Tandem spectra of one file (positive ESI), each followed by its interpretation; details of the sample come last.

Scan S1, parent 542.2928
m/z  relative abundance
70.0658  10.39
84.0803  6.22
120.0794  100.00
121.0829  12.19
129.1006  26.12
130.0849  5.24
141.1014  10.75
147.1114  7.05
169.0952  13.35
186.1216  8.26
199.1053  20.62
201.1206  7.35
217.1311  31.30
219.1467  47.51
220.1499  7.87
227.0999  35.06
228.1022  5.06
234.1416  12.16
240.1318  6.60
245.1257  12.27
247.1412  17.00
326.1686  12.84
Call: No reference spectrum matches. Formula: undetermined. Small ions: 84.0803 C5H10N+, 70.0658 C4H8N+. Eluted at 3.8 min.

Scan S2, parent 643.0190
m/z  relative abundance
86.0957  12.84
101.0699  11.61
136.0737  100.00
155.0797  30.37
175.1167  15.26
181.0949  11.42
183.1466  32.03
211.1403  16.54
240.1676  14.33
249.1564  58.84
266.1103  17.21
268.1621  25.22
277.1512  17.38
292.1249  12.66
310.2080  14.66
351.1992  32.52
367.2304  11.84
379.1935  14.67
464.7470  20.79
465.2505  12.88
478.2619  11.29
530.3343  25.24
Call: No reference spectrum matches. Formula: undetermined. Small ions: 101.0699 C4H9N2O+, 86.0957 C5H12N+. Eluted at 3.8 min.

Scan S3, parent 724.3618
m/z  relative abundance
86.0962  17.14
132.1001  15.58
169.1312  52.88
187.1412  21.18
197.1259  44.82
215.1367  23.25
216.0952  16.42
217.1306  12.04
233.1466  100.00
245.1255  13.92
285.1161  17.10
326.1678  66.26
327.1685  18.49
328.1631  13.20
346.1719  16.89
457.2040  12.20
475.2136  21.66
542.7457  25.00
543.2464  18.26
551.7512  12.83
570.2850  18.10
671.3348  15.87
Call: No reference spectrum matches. Formula: undetermined. Small ions: 86.0962 C5H12N+. Eluted at 3.9 min.

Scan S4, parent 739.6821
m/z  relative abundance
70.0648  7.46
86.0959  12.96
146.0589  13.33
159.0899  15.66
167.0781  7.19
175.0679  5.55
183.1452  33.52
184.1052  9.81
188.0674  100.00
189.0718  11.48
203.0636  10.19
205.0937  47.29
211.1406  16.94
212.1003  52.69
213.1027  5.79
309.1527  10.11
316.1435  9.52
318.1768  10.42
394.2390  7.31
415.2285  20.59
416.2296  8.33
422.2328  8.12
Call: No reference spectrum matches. Formula: undetermined. Small ions: 86.0959 C5H12N+, 70.0648 C4H8N+. Eluted at 4.0 min.

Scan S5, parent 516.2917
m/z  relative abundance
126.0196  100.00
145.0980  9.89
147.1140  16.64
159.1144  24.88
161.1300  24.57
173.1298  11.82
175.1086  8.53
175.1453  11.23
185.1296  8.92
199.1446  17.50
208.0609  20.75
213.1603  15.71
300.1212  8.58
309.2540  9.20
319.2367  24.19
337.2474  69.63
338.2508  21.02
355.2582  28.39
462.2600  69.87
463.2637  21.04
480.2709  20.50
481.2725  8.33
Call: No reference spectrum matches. Candidate ion formulas, none certain: C27H43NNaO7+ (100% of fragment height). Losses from the precursor: 2 H2O to 480.2709, 3 H2O to 462.2600. Small ions: 126.0196 C5H4NO3+. Eluted at 4.0 min.

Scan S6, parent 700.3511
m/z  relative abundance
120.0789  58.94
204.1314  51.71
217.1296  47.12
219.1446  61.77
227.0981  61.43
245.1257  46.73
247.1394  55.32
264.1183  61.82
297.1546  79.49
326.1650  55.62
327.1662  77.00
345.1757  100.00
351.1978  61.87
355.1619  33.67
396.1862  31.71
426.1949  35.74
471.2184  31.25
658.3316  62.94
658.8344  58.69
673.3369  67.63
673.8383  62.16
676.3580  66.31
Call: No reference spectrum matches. Formula: undetermined. Losses from the precursor: HCN to 673.3369. Eluted at 4.0 min.

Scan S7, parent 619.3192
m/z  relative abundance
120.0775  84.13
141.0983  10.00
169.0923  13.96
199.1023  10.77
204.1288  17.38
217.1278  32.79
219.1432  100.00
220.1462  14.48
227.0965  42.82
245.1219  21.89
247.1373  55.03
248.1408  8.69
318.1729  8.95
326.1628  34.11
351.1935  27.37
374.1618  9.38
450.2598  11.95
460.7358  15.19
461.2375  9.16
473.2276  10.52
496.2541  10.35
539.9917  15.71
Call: Best ion formula, uncertain: C33H43N6O6+. Eluted at 4.0 min.

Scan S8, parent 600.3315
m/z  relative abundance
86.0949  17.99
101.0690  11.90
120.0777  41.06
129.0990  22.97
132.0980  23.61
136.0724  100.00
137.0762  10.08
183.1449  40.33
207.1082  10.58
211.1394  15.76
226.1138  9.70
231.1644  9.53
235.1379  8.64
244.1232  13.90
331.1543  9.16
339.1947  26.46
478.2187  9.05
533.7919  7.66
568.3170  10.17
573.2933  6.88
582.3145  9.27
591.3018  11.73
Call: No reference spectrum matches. Formula: undetermined. Eluted at 4.2 min.

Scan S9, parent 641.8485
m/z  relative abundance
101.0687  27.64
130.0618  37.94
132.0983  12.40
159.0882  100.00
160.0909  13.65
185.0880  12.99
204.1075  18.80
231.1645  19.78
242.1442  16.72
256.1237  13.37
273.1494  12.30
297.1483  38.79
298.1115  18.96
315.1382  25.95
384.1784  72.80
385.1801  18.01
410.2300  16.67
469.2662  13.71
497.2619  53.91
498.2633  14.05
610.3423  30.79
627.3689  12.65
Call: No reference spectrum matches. Formula: undetermined. Eluted at 4.3 min.

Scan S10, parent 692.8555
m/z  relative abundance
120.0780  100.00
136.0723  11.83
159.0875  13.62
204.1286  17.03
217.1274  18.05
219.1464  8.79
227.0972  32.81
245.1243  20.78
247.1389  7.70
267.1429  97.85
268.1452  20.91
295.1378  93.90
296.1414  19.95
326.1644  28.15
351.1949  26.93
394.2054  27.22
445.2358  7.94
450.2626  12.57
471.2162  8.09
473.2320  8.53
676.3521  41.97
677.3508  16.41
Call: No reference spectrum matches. Formula: undetermined. Eluted at 4.4 min.

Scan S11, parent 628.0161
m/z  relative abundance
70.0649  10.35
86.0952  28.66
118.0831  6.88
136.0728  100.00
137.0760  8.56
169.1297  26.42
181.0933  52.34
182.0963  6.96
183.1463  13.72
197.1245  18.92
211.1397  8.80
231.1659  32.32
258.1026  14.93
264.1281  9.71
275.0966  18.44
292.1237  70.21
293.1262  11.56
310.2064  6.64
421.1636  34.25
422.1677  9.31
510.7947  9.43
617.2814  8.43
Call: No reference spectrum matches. Formula: undetermined. Small ions: 86.0952 C5H12N+, 70.0649 C4H8N+. Eluted at 4.4 min.

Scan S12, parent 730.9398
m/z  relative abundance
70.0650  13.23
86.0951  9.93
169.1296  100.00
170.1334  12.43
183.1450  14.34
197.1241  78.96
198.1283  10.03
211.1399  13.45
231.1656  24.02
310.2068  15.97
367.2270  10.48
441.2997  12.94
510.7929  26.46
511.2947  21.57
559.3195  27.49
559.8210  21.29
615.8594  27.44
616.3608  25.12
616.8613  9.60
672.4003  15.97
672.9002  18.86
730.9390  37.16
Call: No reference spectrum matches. Formula: undetermined. Small ions: 86.0951 C5H12N+, 70.0650 C4H8N+. Eluted at 4.4 min.

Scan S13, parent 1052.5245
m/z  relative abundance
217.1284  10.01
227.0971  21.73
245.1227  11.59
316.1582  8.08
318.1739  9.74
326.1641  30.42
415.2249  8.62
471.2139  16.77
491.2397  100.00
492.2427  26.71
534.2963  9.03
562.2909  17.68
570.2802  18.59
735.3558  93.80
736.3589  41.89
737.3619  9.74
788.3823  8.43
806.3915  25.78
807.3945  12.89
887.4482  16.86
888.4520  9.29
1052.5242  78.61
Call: Best ion formula, uncertain: C52H87KNO14S2+. Another ion of the same compound would help confirm this. Eluted at 4.4 min.
Fragment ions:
- m/z 227.0971 C11H17NO2S+•
- m/z 245.1227 C15H19NS+•
- m/z 318.1739 C15H28NO4S+
- m/z 326.1641 C13H28NO6S+
- m/z 1052.5242 C52H87KNO14S2+ precursor

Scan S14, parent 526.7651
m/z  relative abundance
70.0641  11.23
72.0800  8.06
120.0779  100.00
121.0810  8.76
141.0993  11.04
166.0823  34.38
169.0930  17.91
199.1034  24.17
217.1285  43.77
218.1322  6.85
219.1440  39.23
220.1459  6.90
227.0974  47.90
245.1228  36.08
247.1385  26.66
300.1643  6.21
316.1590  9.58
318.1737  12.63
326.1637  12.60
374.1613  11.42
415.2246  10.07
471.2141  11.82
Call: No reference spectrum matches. Formula: undetermined. Small ions: 72.0800 C4H10N+, 70.0641 C4H8N+. Eluted at 4.5 min.

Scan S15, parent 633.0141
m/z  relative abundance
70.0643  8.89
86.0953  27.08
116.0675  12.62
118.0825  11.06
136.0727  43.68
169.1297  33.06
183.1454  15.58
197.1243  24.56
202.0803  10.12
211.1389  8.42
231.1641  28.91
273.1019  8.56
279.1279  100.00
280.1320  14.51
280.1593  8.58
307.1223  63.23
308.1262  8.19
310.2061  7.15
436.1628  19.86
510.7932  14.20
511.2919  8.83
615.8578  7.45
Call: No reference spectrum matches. Formula: undetermined. Small ions: 86.0953 C5H12N+, 70.0643 C4H8N+. Eluted at 4.5 min.

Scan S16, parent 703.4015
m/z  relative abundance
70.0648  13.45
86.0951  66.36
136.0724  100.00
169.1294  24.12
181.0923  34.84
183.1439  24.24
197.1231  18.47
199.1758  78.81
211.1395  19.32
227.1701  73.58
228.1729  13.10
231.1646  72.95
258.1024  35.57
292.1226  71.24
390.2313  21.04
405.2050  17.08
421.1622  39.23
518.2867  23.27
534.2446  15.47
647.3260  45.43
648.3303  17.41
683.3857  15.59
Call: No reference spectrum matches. Formula: undetermined. Small ions: 86.0951 C5H12N+, 70.0648 C4H8N+. Eluted at 4.6 min.

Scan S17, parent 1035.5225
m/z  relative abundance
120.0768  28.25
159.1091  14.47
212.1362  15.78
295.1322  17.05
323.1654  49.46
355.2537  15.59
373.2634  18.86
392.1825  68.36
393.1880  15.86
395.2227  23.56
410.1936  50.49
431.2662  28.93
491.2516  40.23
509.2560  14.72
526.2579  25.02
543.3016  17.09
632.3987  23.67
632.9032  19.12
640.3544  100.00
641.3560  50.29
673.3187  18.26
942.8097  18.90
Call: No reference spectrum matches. Formula: undetermined. Eluted at 4.8 min.

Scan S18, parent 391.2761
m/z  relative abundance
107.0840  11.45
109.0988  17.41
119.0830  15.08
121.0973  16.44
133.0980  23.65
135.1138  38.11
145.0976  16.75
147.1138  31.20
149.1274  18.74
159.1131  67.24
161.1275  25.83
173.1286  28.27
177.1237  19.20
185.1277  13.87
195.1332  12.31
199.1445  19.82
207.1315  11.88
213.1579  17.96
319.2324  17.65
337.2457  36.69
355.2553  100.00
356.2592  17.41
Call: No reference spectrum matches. Formula: undetermined. Losses from the precursor: 2 H2O to 355.2553, 3 H2O to 337.2457. Small ions: 149.1274 C6H17N2O2+. Eluted at 4.9 min.

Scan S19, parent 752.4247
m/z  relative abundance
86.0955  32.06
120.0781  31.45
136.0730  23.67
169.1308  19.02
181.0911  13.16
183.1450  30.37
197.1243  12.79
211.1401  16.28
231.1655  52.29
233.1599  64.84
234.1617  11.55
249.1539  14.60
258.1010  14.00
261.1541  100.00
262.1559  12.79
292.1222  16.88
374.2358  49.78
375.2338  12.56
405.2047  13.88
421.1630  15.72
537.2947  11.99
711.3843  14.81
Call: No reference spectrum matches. Formula: undetermined. Small ions: 86.0955 C5H12N+. Eluted at 4.9 min.

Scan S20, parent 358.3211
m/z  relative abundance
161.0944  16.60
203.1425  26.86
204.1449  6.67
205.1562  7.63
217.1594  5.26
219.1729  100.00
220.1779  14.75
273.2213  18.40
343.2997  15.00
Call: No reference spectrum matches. Candidate ion formulas, none certain: C23H40N3+ (78% of fragment height). Eluted at 10.3 min.

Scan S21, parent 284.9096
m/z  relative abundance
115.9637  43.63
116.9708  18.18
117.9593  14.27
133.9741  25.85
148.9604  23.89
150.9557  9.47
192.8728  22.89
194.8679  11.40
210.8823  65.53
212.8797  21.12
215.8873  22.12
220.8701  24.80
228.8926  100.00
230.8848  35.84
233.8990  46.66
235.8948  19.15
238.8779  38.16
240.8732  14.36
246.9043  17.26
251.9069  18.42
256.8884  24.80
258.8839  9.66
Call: Likely inorganic or metal-containing ion. Eluted at 10.5 min.

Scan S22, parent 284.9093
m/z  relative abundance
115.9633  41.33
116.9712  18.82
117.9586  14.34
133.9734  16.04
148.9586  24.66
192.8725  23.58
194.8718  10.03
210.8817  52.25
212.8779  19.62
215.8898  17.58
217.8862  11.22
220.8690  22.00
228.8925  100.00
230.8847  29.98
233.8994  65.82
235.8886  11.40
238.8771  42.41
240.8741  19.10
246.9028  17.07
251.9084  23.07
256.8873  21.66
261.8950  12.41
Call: Likely inorganic or metal-containing ion. Eluted at 11.0 min.

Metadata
Sample origin: Mus musculus
Mass spectrometer: impact
Study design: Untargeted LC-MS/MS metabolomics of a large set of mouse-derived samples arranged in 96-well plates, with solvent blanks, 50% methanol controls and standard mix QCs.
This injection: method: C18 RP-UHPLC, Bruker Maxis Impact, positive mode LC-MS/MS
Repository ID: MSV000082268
